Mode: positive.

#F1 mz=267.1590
ms2 = {209.116: 100.0, 149.096: 43.3, 191.106: (42.4, "C12H15O2+"), 107.086: (38.4, "C8H11+"), 99.044: (33.1, "C5H7O2+"), 249.148: (32.8, "C15H21O3+"), 267.156: 30.2, 125.060: (29.6, "C7H9O2+"), 93.070: (29.4, "C7H9+"), 81.071: (28.6, "C6H9+"), 109.065: (27.5, "C7H9O+"), 125.096: (27.3, "C8H13O+"), 85.065: (27.3, "C5H9O+"), 167.107: (26.8, "C10H15O2+"), 95.086: (26.5, "C7H11+"), 131.086: 26.4, 95.050: (25.1, "C6H7O+"), 111.081: (24.1, "C7H11O+"), 123.081: (23.5, "C8H11O+"), 101.060: (22.9, "C5H9O2+"), 105.070: (22.6, "C8H9+"), 119.086: (22.5, "C9H11+"), 97.065: (22.4, "C6H9O+"), 121.101: 22.0, 69.034: (21.3, "C4H5O+"), 231.138: (21.2, "C15H19O2+"), 74.097: 20.9, 145.101: 20.7}
Result: Likely formula C15H22O4 ([M+H]+, ion C15H23O4+). Estimated probability 0.79. RT = 181 s

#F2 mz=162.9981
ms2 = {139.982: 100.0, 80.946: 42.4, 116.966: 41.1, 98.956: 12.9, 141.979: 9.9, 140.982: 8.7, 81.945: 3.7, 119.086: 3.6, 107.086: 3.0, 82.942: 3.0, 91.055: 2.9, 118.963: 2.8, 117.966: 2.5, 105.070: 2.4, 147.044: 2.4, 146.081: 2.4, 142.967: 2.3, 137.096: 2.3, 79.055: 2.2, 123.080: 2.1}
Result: Reads as inorganic or metal-containing ion. Estimated probability 0.80. RT = 183 s

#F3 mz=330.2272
ms2 = {74.097: 100.0, 95.086: (12.6, "C7H11+"), 107.085: (12.5, "C8H11+"), 163.074: 11.7, 137.060: (11.7, "C8H9O2+"), 315.157: 11.7, 123.080: (11.4, "C8H11O+"), 145.101: 11.4, 161.096: (11.3, "C11H13O+"), 213.127: 11.0, 171.116: 11.0, 285.184: 10.8, 211.111: 10.8, 267.171: 10.7, 135.080: (10.4, "C9H11O+"), 173.096: (10.4, "C12H13O+"), 109.065: (10.3, "C7H9O+"), 147.080: (10.1, "C10H11O+"), 149.059: (9.9, "C9H9O2+"), 149.096: 9.7, 203.106: 9.6, 105.070: (9.1, "C8H9+"), 57.070: (9.1, "C4H9+"), 93.070: (9.0, "C7H9+"), 83.049: (9.0, "C5H7O+"), 131.085: 8.9, 133.100: 8.9, 175.112: (8.9, "C12H15O+")}
Result: Ion formula probably C17H32NO5+. Estimated probability 0.76. RT = 183 s

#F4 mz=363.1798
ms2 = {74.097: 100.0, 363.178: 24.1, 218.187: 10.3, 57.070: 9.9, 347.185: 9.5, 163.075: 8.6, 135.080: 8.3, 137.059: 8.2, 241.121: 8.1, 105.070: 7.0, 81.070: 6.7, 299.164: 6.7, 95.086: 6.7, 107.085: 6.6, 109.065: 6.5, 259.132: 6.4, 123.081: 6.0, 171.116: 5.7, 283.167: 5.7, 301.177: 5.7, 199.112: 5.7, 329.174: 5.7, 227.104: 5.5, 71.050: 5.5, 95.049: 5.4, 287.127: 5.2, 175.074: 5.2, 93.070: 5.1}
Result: Composition C20H27O6+; not identified further. Much of the strong signal is not assigned to this ion. RT = 185 s

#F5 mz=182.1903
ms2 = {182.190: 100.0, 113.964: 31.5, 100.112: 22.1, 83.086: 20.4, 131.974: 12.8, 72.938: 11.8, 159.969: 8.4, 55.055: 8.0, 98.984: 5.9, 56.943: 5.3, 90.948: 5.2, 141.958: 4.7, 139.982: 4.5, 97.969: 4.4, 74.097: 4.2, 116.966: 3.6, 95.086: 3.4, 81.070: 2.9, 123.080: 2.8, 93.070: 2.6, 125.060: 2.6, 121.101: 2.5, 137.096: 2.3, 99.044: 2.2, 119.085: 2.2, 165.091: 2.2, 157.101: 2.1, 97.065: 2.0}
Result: Composition C12H24N+; not identified further. RT = 185 s

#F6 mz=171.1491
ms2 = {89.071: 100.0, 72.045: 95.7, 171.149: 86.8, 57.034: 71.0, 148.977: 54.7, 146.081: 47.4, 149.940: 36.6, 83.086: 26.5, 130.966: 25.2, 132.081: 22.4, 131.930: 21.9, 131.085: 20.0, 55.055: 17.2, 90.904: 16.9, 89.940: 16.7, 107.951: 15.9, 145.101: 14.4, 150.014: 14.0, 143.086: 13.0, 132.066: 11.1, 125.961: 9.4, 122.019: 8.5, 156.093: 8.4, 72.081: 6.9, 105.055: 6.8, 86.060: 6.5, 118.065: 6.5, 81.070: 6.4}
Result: Likely formula C9H18N2O ([M+H]+, ion C9H19N2O+). RT = 185 s

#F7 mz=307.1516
ms2 = {307.152: (100.0, "precursor"), 74.097: 27.0, 289.140: 14.7, 291.156: 11.8, 243.138: 11.8, 107.086: (11.0, "C8H11+"), 119.085: (10.4, "C9H11+"), 59.050: (10.2, "C3H7O+"), 81.070: (10.0, "C6H9+"), 145.101: 9.9, 95.086: (9.5, "C7H11+"), 109.065: (9.1, "C7H9O+"), 93.070: (9.0, "C7H9+"), 95.049: (8.8, "C6H7O+"), 123.080: (8.5, "C8H11O+"), 201.127: (7.6, "C14H17O+"), 121.101: 7.6, 147.080: (7.5, "C10H11O+"), 245.153: 7.4, 161.095: (7.4, "C11H13O+"), 159.116: 7.2, 99.044: (7.2, "C5H7O2+"), 135.080: (6.9, "C9H11O+"), 163.075: (6.7, "C10H11O2+"), 109.101: (6.7, "C8H13+"), 137.096: (6.5, "C9H13O+"), 83.049: (6.2, "C5H7O+"), 171.117: 6.1}
Result: Likely formula C15H24O5 ([M+Na]+, ion C15H24NaO5+). Estimated probability 0.76. RT = 186 s

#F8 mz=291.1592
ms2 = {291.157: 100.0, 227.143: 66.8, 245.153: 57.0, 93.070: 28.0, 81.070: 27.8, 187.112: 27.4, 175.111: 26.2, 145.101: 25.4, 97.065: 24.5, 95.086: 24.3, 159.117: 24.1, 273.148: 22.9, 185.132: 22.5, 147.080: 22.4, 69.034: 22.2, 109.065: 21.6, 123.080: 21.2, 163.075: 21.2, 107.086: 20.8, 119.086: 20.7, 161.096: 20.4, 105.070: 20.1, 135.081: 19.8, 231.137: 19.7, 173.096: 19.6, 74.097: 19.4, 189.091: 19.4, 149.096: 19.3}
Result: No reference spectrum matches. No formula scored well. Precursor loses CH2O2 to 245.153, CH2O2 + H2O to 227.143. Low-mass fragments fit 161.096 C11H13O+, 147.080 C10H11O+, 135.081 C9H11O+, 123.080 C8H11O+, 119.086 C9H11+, 109.065 C7H9O+, 107.086 C8H11+, 105.070 C8H9+, 97.065 C6H9O+, 95.086 C7H11+, 93.070 C7H9+, 74.097 C4H12N+, 69.034 C4H5O+. RT = 186 s

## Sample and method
Source given for the study: environmental samples
Instrument: Q Exactive HF
Preparation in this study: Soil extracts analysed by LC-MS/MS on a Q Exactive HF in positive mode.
Sample: method: positive mode LC-MS/MS, Q Exactive HF; material: forest soil; setting: forest
Study: Tuebingen Forest Soil Meta-Metabolome
Tags: Soil, Meta-Metabolome
Accession: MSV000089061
